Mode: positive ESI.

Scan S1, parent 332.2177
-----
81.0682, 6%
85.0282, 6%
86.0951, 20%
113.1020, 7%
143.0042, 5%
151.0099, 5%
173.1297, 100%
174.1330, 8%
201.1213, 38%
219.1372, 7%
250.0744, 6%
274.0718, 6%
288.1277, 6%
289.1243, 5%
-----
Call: Likely formula C15H29N3O5 ([M+H]+, ion C15H30N3O5+). A better scan would help confirm this. Observed at 182 s.
Ranked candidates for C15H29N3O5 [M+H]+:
Ser-Ile-Ile, CCC(C)C(NC(=O)C(NC(=O)C(N)CO)C(C)CC)C(=O)O 0.16
Ser-Leu-Leu, CC(C)CC(NC(=O)C(CC(C)C)NC(=O)C(N)CO)C(=O)O 0.14
Ser-Ile-Leu, CCC(C)C(NC(=O)C(N)CO)C(=O)NC(CC(C)C)C(=O)O 0.07
Thr-Val-Leu, CC(C)CC(NC(=O)C(NC(=O)C(N)C(C)O)C(C)C)C(=O)O 0.06
Ser-Leu-Ile, CCC(C)C(NC(=O)C(CC(C)C)NC(=O)C(N)CO)C(=O)O 0.06
none of these 0.51
Peaks:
85.0282: C4H5O2+
173.1297: C8H17N2O2+

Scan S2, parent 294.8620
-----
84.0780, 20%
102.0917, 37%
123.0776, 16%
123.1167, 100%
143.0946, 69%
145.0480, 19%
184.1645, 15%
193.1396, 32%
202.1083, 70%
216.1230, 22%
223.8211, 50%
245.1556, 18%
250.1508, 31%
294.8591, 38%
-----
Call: No annotation. Observed at 182 s.

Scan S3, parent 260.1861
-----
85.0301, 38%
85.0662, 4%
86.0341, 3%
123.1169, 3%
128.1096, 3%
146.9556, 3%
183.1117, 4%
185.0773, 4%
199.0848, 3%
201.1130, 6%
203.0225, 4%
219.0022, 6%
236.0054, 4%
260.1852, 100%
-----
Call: Ion formula probably C13H26NO4+. Observed at 183 s.

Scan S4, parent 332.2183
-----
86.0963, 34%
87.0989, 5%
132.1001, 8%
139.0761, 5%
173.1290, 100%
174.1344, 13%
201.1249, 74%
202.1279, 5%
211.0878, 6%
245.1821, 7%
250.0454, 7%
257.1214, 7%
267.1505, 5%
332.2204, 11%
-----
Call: Likely formula C15H29N3O5 ([M+H]+, ion C15H30N3O5+). A better scan would help confirm this. Observed at 183 s.
Ranked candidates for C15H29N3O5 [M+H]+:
Ser-Ile-Ile, CCC(C)C(NC(=O)C(NC(=O)C(N)CO)C(C)CC)C(=O)O 0.16
Ser-Leu-Leu, CC(C)CC(NC(=O)C(CC(C)C)NC(=O)C(N)CO)C(=O)O 0.14
Ser-Ile-Leu, CCC(C)C(NC(=O)C(N)CO)C(=O)NC(CC(C)C)C(=O)O 0.07
Thr-Val-Leu, CC(C)CC(NC(=O)C(NC(=O)C(N)C(C)O)C(C)C)C(=O)O 0.06
Ser-Leu-Ile, CCC(C)C(NC(=O)C(CC(C)C)NC(=O)C(N)CO)C(=O)O 0.06
none of these 0.51
Peaks:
86.0963: C5H12N+
139.0761: C8H11O2+
173.1290: C8H17N2O2+
332.2204: C15H30N3O5+ (precursor)

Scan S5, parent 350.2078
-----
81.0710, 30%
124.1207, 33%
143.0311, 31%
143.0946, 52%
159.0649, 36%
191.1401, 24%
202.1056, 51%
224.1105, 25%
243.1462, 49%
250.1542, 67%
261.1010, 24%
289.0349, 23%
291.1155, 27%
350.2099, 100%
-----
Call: Ion formula probably C18H28N3O4+. A better scan would help confirm this. Observed at 187 s.

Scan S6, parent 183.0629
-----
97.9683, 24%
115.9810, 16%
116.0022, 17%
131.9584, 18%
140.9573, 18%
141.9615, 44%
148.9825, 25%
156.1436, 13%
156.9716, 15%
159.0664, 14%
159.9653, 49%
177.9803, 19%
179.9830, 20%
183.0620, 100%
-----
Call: Reads as inorganic or metal-containing ion. A better scan would help confirm this. Observed at 187 s.

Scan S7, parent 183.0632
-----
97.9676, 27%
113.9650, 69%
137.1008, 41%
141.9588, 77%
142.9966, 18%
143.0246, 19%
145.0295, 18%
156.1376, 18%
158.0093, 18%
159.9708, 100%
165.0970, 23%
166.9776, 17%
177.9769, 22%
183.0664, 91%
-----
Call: Reads as inorganic or metal-containing ion. A better scan would help confirm this. Observed at 189 s.

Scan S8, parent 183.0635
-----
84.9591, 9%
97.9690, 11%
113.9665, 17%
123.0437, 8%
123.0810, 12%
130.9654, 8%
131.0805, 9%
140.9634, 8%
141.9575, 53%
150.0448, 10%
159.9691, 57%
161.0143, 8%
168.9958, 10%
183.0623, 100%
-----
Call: Reads as inorganic or metal-containing ion. A better scan would help confirm this. Observed at 189 s.

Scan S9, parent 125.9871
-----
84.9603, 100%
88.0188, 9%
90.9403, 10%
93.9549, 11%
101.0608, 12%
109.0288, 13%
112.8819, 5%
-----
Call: Ion formula probably C3H6Cl2N+. A better scan would help confirm this. Observed at 193 s.
Peaks:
84.9603: CH3Cl2+

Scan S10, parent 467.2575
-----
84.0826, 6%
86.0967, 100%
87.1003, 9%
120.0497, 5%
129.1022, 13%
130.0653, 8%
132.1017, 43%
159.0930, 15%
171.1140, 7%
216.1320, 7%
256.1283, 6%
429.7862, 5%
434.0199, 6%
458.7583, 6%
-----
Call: Ion formula probably C25H32FN6O2+. A better scan would help confirm this. Observed at 193 s.
Peaks:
86.0967: C5H12N+
129.1022: C6H13N2O+
130.0653: C9H8N+
132.1017: C6H14NO2+
159.0930: C7H12FN2O+
171.1140: C8H15N2O2+

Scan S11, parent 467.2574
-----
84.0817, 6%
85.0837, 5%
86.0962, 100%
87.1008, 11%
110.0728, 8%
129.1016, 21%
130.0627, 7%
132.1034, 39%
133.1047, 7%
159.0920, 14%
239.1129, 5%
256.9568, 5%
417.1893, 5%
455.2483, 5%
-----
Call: Ion formula probably C25H32FN6O2+. A better scan would help confirm this. Observed at 194 s.
Peaks:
84.0817: C5H10N+
86.0962: C5H12N+
129.1016: C6H13N2O+
159.0920: C10H11N2+

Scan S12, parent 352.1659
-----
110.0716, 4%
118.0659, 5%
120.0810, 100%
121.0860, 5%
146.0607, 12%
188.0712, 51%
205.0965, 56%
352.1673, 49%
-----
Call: [M+H]+ of C20H21N3O3; a weak lead is H-phe-trp-oh, NC(Cc1ccccc1)C(=O)NC(Cc1c[nH]c2ccccc12)C(=O)O or something close to it. Likely class: Carboxylic acids and derivatives. Observed at 196 s.
Ranked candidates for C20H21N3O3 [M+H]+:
H-phe-trp-oh, NC(Cc1ccccc1)C(=O)NC(Cc1c[nH]c2ccccc12)C(=O)O 0.65
none of these 0.35
Peaks:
110.0716: C5H8N3+
118.0659: C8H8N+
120.0810: C8H10N+
146.0607: C9H8NO+
188.0712: C11H10NO2+
205.0965: C11H13N2O2+
352.1673: C20H22N3O3+ (precursor)

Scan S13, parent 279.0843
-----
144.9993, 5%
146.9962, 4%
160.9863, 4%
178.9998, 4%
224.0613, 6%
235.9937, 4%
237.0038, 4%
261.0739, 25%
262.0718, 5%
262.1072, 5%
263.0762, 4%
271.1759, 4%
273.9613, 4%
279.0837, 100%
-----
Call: Ion formula probably C12H16NaO6+. Observed at 199 s.

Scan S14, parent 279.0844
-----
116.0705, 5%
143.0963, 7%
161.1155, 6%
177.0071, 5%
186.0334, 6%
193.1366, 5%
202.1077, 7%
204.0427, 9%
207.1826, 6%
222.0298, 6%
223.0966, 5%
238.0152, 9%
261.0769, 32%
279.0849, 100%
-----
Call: Ion formula probably C12H16NaO6+. A better scan would help confirm this. Observed at 199 s.

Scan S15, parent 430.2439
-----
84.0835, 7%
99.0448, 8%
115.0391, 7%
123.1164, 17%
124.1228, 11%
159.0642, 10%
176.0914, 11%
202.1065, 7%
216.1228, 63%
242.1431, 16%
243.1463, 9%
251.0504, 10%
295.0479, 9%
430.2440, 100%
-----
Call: Ion formula probably C21H36NO8+. Observed at 199 s.
Peaks:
99.0448: C5H7O2+
115.0391: C5H7O3+
123.1164: C9H15+
176.0914: C7H14NO4+
216.1228: C10H18NO4+
430.2440: C21H36NO8+ (precursor)

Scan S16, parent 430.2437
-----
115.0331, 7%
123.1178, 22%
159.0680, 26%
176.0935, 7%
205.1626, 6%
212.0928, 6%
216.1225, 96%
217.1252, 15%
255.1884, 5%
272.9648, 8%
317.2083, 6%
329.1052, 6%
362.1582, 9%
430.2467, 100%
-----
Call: Ion formula probably C21H36NO8+. Observed at 200 s.
Peaks:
123.1178: C9H15+
159.0680: C10H9NO+•
212.0928: C10H14NO4+
216.1225: C10H18NO4+
430.2467: C21H36NO8+ (precursor)

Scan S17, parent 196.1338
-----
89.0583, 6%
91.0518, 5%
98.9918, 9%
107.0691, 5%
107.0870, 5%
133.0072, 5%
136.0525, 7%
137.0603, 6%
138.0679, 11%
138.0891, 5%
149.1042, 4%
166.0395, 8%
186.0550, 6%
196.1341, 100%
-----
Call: Ion formula probably C11H18NO2+. Observed at 201 s.

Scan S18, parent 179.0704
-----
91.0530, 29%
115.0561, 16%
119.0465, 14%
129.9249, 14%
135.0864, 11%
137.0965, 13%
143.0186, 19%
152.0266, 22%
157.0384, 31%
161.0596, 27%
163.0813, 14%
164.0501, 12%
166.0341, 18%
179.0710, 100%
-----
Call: Ion formula C10H11O3+; adduct and structure open. Possibly formed in the source. Some main peaks are unassigned, so the spectrum may be mixed. Observed at 201 s.

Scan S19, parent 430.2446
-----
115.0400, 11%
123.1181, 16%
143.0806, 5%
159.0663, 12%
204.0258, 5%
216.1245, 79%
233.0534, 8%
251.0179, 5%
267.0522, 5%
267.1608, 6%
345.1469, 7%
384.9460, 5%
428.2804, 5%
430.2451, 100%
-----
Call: Ion formula probably C21H36NO8+. A better scan would help confirm this. Observed at 202 s.

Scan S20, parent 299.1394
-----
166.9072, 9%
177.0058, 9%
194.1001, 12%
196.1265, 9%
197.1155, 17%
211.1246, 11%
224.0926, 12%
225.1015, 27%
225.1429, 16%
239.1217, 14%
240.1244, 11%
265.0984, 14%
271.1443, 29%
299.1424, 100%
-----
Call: Mass differences fit CO to 271.1443. Observed at 203 s.

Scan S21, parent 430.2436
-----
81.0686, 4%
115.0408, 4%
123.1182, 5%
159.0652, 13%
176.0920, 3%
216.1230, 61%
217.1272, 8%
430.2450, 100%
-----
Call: Ion formula probably C21H36NO8+. A better scan would help confirm this. Observed at 205 s.
Peaks:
159.0652: C7H11O4+
176.0920: C7H14NO4+
216.1230: C10H18NO4+
430.2450: C21H36NO8+ (precursor)

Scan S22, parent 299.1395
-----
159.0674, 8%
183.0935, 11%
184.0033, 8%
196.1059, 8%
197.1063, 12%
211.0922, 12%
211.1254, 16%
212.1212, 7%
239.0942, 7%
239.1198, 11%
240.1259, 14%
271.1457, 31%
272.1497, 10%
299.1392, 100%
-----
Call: Likely formula C17H18N2O3 ([M+H]+, ion C17H19N2O3+). Observed at 206 s.

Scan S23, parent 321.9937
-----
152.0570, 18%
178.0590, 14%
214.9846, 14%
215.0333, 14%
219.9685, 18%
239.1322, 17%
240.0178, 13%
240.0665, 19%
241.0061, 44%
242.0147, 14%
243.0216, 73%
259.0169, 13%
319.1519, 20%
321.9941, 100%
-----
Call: Ion formula probably C14H9ClNO4S+. Observed at 207 s.

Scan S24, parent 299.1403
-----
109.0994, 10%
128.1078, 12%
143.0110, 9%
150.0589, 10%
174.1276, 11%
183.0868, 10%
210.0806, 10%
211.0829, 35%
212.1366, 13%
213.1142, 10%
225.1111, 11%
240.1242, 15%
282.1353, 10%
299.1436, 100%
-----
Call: By mass alone: 174.1276 C12H16N+, 128.1078 C7H14NO+. Observed at 207 s.

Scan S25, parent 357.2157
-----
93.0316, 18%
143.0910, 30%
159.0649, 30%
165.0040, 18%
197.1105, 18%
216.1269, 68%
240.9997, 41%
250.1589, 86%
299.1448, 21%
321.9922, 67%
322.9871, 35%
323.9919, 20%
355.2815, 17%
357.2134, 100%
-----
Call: Unassigned. Observed at 207 s.

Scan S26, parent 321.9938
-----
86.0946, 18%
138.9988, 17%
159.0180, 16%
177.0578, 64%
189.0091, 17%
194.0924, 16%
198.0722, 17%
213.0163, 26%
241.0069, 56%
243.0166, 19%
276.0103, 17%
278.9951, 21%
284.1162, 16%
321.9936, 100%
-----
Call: Ion formula probably C14H9ClNO4S+. Observed at 208 s.

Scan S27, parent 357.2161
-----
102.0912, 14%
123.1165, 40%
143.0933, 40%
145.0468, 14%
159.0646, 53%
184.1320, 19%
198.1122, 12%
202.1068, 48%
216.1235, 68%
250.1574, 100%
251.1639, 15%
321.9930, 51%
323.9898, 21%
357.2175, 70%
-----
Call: By mass alone: 123.1165 C9H15+, 102.0912 C5H12NO+. Observed at 208 s.

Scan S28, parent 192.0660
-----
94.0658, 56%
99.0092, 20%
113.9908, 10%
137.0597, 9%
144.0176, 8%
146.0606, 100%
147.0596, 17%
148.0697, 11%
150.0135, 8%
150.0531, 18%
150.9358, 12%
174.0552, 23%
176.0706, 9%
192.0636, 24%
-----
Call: Likely formula C10H9NO3 ([M+H]+, ion C10H10NO3+). A better scan would help confirm this. Observed at 212 s.
Ranked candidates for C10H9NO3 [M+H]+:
(2-oxo-2,3-dihydro-1H-indol-3-yl)acetic acid, O=C(O)CC1C(O)=Nc2ccccc21 0.08
2-oxo-1,2,3,4-tetrahydroquinoline-4-carboxylic acid, O=C(O)C1CC(O)=Nc2ccccc21 0.03
none of these 0.89
Peaks:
94.0658: C6H8N+
137.0597: C8H9O2+
146.0606: C9H8NO+
174.0552: C10H8NO2+
192.0636: C10H10NO3+ (precursor)

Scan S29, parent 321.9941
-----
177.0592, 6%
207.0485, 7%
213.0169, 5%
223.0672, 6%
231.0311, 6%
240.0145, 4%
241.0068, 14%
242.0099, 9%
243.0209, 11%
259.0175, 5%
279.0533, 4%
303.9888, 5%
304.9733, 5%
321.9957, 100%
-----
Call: Ion formula probably C14H9ClNO4S+. Observed at 212 s.

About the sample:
Organism or sample type: Homo sapiens
Acquired on: maXis 4G
Preparation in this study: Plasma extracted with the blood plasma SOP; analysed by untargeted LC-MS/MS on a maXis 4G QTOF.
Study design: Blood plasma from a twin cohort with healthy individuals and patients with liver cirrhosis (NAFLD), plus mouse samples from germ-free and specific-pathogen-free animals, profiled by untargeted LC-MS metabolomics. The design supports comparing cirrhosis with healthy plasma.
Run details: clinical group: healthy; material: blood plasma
Study: Nobel twin study blood plasma
